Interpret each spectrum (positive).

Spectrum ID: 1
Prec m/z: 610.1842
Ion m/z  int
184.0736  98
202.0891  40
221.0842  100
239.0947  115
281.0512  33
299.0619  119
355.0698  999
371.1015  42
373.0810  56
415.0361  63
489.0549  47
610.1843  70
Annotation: Likely siloxane background ion. Estimated probability 0.95. Elutes at 4.3 min. CE 23.

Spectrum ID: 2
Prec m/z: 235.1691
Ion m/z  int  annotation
53.0072  9
57.0697  12  C4H9+
109.1013  17  C8H13+
119.0216  9
123.1163  9  C9H15+
179.1068  10  C11H15O2+ (C4H8 lost)
202.0891  18
235.1693  999  C15H23O2+ precursor
Annotation: Best ion formula, uncertain: C15H23O2+. Estimated probability 0.69. Elutes at 4.3 min. CE 23.
Possible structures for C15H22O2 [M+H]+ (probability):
  3,5-Di-tert-butylsalicylaldehyde, CC(C)(C)c1cc(C=O)c(O)c(C(C)(C)C)c1 (24%)
  p-Hydroxynonanophenone, CCCCCCCCC(=O)c1ccc(O)cc1 (7%)
  3,5-Ditert-butyl-4-hydroxybenzaldehyde, CC(C)(C)c1cc(C=O)cc(C(C)(C)C)c1O (6%)
  something else (63%)

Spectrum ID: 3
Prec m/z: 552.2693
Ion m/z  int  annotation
82.9231  44
115.8773  37
120.9663  87
164.0081  412  C2H8NNaO4P+
168.1071  42
183.0658  39
389.2686  63  C24H37O4+
411.2495  448  C24H36NaO4+
463.2223  145  C23H37NaO6P+ (C3H7NO2 lost)
509.2270  999  C24H39NaO8P+ (C2H5N lost)
552.2697  718  C26H44NNaO8P+ precursor
Annotation: Best ion formula, uncertain: C26H44NNaO8P+. Elutes at 4.3 min. CE 23.

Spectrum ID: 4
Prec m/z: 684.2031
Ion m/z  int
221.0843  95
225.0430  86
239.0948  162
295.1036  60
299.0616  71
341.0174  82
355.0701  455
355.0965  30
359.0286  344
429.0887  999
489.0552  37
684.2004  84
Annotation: Likely siloxane background ion. Estimated probability 0.95. Elutes at 4.3 min. CE 23.

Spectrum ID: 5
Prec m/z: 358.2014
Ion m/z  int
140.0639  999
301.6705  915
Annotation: Best ion formula, uncertain: C21H28NO4+. A better scan would help confirm this. Elutes at 4.3 min. CE 23.

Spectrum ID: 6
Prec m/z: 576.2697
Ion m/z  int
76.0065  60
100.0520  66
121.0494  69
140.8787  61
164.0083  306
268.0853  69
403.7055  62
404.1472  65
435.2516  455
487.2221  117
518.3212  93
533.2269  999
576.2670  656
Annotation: Precursor loses C2H8NO4P to 435.2516. Elutes at 4.3 min. CE 23.

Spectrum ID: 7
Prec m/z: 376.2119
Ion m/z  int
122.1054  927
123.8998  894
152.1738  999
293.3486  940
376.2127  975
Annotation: Best ion formula, uncertain: C21H30NO5+. Another ion of the same compound would help confirm this. Some main peaks are unassigned, so the spectrum may be mixed. Elutes at 4.3 min. CE 23.

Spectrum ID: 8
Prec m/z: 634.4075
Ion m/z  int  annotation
127.1175  31
184.0733  999  C5H15NO4P+
194.9788  32
202.0657  47  C15H8N+
553.9725  34
573.1887  41
634.4089  295  C32H61NO9P+ precursor
Annotation: Best ion formula, uncertain: C32H61NO9P+. Estimated probability 0.63. Elutes at 4.3 min. CE 23.

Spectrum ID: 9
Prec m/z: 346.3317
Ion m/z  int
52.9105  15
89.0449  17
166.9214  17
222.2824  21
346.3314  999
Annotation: Best ion formula, uncertain: C20H44NO3+. Elutes at 4.3 min. CE 23.

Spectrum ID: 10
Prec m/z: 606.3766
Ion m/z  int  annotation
142.8618  38
184.0733  999  C5H15NO4P+
197.9385  46
198.2269  36
477.9546  38
546.2591  58
606.3778  343  C30H57NO9P+ precursor
Annotation: Best ion formula, uncertain: C30H57NO9P+. Estimated probability 0.63. Elutes at 4.3 min. CE 23.

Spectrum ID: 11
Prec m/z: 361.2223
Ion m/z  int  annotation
67.0542  627  C5H7+
81.0699  526  C6H9+
93.0700  512  C7H9+
95.0855  475  C7H11+
105.0700  426  C8H9+
119.0856  752  C9H11+
121.1013  542  C9H13+
129.0547  832  C6H9O3+
133.1011  698  C10H13+
147.1169  475  C11H15+
171.1162  345  C13H15+
203.1796  999  C15H23+
269.2263  762
351.6758  341
Annotation: Best ion formula, uncertain: C18H33O7+. Estimated probability 0.54. The spectrum may be mixed. Elutes at 4.4 min. CE 23.

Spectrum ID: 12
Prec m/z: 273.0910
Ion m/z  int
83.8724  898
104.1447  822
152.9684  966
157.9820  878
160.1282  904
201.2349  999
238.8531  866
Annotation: Best ion formula, uncertain: C19H13O2+. A better scan would help confirm this. Some main peaks are unassigned, so the spectrum may be mixed. Elutes at 4.4 min. CE 23.

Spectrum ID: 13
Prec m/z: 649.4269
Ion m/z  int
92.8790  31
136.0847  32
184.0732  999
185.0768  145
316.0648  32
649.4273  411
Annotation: Probably PS 27:0, C33H64NO10P, as [M+H-H2O]+. The selected precursor is its M+1 isotope peak. Estimated probability 0.77. Elutes at 4.4 min. CE 23.

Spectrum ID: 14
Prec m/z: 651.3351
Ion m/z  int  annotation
184.0733  9  C9H12O4+•
577.2619  70  C28H42NaO11+ (C4H10O lost)
595.2734  7  C28H44NaO12+ (C4H8 lost)
607.3438  6  C31H52NaO10+ (CO2 lost)
651.3345  999  C32H52NaO12+ precursor
Annotation: Best ion formula, uncertain: C32H52NaO12+. Estimated probability 0.83. Elutes at 4.4 min. CE 23.

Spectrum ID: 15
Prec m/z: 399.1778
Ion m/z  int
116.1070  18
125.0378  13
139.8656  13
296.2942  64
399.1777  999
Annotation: Best ion formula, uncertain: C21H28NaO6+. A better scan would help confirm this. Elutes at 4.4 min. CE 23.

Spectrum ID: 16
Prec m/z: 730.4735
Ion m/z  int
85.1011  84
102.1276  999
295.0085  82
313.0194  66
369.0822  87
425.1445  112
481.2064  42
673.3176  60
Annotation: Candidate ion formulas, none certain: C38H68NO12+, score 0.85. Under C38H68NO12+: assigned ions: 369.0822 C16H17O10+, 313.0194 C12H9O10+, 295.0085 C12H7O9+, 102.1276 C6H16N+, 85.1011 C6H13+. Elutes at 4.4 min. CE 23.

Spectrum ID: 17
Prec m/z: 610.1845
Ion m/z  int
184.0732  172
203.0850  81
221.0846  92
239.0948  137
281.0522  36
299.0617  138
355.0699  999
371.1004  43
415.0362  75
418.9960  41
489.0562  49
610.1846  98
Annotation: Likely siloxane background ion. Estimated probability 0.95. Elutes at 4.4 min. CE 23.

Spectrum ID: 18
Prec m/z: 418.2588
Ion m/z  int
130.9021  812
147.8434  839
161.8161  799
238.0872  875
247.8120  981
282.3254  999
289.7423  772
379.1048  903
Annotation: Best ion formula, uncertain: C24H36NO5+. A better scan would help confirm this. Some main peaks are unassigned, so the spectrum may be mixed. Elutes at 4.4 min. CE 23.

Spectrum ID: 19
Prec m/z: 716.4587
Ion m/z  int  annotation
80.9478  101
88.1120  999  C5H14N+
109.9336  68
133.0861  77  C6H13O3+
139.9320  68
213.8427  68
400.2693  73  C21H38NO6+
425.1467  85
457.0954  72
551.1148  72
674.3206  99
Annotation: Best ion formula, uncertain: C37H66NO12+. A better scan would help confirm this. Estimated probability 0.78. Elutes at 4.5 min. CE 23.

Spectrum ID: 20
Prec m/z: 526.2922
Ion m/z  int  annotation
89.0598  80
109.0363  62
109.1133  58
133.0857  114
157.0143  57
164.0083  111  C2H8NNaO4P+
177.1126  72
184.0728  60
327.2017  198
335.2563  60  C19H36NaO3+
385.2737  999
483.2483  357  C23H41NaO7P+ (C2H5N lost)
522.3621  56
526.2893  355  C25H46NNaO7P+ precursor
Annotation: Best ion formula, uncertain: C25H46NNaO7P+. Class: Glycerophospholipids. Estimated probability 0.57. Elutes at 4.5 min. CE 23.

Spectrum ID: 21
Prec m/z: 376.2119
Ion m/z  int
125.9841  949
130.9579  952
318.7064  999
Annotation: Best ion formula, uncertain: C21H30NO5+. A better scan would help confirm this. Elutes at 4.5 min. CE 23.

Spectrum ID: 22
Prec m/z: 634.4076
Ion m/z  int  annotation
184.0732  999  C5H15NO4P+
573.1890  117
634.4074  344  C32H61NO9P+ precursor
Annotation: A weak lead: PC 24:2;O, C32H60NO9P, [M+H]+. Estimated probability 0.86. Elutes at 4.5 min. CE 23.

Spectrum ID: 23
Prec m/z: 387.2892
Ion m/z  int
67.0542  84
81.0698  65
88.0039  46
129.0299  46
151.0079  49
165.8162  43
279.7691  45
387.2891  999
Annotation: The ion is C25H39O3+. A better scan would help confirm this. Elutes at 4.5 min. CE 23.

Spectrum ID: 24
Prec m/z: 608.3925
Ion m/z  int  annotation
184.0733  999  C5H15NO4P+
608.3919  358  C30H59NO9P+ precursor
Annotation: A weak lead: PC 22:1;O, C30H59NO9P, [M]+. Estimated probability 0.54. Elutes at 4.5 min. CE 23.

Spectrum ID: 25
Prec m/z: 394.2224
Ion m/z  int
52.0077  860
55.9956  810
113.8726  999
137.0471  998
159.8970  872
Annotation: Best ion formula, uncertain: C21H32NO6+. A better scan would help confirm this. Some main peaks are unassigned, so the spectrum may be mixed. Elutes at 4.5 min. CE 23.

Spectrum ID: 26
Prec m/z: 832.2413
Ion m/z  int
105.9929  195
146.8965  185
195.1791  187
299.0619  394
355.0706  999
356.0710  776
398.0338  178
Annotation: Likely siloxane background ion. Estimated probability 0.95. Elutes at 4.6 min. CE 23.

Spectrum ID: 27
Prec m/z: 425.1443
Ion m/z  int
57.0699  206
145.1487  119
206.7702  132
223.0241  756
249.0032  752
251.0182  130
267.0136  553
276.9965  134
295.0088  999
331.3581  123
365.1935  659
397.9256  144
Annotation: Candidate ion formulas, none certain: C20H25O10+, score 0.83. Under C20H25O10+: assigned ions: 295.0088 C12H7O9+, 267.0136 C11H7O8+, 251.0182 C11H7O7+, 223.0241 C10H7O6+, 57.0699 C4H9+. The spectrum may be mixed. Elutes at 4.6 min. CE 23.

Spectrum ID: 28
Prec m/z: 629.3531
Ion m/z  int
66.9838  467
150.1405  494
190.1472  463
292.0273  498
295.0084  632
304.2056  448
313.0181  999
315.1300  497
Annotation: Best ion formula, uncertain: C32H53O12+. Another ion of the same compound would help confirm this. Elutes at 4.6 min. CE 23.

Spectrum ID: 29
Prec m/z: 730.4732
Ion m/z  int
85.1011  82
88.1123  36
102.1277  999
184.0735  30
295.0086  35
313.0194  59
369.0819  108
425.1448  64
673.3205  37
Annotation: Unassigned. Elutes at 4.6 min. CE 23.

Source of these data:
Organism: Homo sapiens
MS platform: Thermo Orbitrap Exploris 240
Strain: HFF-hTERT fibroblasts
Treatment: mock infection
Material: cultured fibroblast cells
Time: 72 hours post infection
This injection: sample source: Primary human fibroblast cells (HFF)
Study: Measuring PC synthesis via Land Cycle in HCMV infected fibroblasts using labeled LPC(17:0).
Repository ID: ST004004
